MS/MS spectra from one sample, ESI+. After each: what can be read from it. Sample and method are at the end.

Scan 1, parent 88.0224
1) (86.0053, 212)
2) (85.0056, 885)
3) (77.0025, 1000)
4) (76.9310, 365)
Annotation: Composition C3H6NS+; not identified further. A better scan would help confirm this. RT 883 s.

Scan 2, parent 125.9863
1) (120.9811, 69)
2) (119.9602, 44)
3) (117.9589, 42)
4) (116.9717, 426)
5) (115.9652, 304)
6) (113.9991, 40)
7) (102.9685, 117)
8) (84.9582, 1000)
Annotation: Reads as inorganic or metal-containing ion. Estimated probability 0.80. RT 883 s.

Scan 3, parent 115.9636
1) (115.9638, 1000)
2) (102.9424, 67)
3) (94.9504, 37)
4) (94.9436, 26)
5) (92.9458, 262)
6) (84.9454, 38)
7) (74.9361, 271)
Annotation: Reads as inorganic or metal-containing ion. A better scan would help confirm this. Estimated probability 0.78. RT 884 s.

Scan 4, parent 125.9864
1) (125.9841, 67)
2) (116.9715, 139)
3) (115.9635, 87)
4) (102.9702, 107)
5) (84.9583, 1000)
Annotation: Reads as inorganic or metal-containing ion. Estimated probability 0.80. RT 884 s.

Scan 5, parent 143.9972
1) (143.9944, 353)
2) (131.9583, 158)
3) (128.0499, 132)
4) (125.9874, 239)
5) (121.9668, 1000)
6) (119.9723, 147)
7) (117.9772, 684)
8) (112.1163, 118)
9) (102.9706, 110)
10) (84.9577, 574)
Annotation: Reads as inorganic or metal-containing ion. Estimated probability 0.80. RT 885 s.

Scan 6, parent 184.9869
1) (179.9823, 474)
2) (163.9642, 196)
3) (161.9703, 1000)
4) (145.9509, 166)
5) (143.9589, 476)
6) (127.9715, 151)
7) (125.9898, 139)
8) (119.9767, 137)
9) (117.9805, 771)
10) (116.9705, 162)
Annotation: Reads as inorganic or metal-containing ion. Estimated probability 0.80. RT 885 s.

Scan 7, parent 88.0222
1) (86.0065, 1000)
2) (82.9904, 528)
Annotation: Composition C3H6NS+; not identified further. A better scan would help confirm this. RT 887 s.

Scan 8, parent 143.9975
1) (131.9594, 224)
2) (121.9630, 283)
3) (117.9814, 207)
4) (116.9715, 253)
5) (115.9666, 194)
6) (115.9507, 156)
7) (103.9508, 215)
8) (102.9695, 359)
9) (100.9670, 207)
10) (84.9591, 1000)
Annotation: Reads as inorganic or metal-containing ion. A better scan would help confirm this. Estimated probability 0.77. RT 887 s.

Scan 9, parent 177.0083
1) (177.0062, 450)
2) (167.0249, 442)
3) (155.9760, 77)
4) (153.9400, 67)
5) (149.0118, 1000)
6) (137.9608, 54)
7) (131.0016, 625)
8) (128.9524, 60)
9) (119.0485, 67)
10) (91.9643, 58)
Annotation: Reads as metal adduct ion. Estimated probability 0.97. RT 887 s.

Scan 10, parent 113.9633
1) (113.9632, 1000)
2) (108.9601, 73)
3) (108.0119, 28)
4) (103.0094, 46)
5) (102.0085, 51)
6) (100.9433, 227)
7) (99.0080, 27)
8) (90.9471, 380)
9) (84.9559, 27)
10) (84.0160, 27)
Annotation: Reads as inorganic or metal-containing ion. Estimated probability 0.80. RT 888 s.

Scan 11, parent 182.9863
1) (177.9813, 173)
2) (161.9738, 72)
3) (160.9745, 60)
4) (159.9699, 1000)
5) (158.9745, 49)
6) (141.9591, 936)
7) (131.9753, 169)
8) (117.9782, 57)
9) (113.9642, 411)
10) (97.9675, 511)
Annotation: Reads as inorganic or metal-containing ion. Estimated probability 0.80. RT 888 s.

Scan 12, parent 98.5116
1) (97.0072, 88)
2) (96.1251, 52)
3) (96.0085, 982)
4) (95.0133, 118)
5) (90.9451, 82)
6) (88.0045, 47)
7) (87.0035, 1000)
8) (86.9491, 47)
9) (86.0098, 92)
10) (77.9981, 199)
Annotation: Not annotated. RT 889 s.

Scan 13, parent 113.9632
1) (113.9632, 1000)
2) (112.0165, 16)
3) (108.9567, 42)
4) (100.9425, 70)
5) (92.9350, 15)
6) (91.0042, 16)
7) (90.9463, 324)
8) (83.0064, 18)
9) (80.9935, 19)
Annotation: Reads as inorganic or metal-containing ion. Estimated probability 0.80. RT 889 s.

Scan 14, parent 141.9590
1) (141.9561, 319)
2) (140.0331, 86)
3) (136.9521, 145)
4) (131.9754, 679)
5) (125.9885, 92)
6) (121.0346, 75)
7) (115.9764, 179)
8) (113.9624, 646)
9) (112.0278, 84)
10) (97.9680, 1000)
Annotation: Reads as inorganic or metal-containing ion. Estimated probability 0.80. RT 890 s.

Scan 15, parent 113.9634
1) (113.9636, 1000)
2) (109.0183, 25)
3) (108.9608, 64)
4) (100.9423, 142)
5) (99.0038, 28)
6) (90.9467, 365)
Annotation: Reads as inorganic or metal-containing ion. Estimated probability 0.80. RT 890 s.

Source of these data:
Organism: Mus musculus
Instrument: maXis
Preparation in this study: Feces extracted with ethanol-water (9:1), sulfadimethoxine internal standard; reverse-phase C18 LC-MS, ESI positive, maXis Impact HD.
Health: NASH, CD8KO
Strain: C57Bl/6
Extract: ethanol-water (9:1)
Antibiotics: none
Material: feces
Method: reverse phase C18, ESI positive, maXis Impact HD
Time: 6 months
Treatment: normal chow diet
Genotype: Cd8a knockout
Data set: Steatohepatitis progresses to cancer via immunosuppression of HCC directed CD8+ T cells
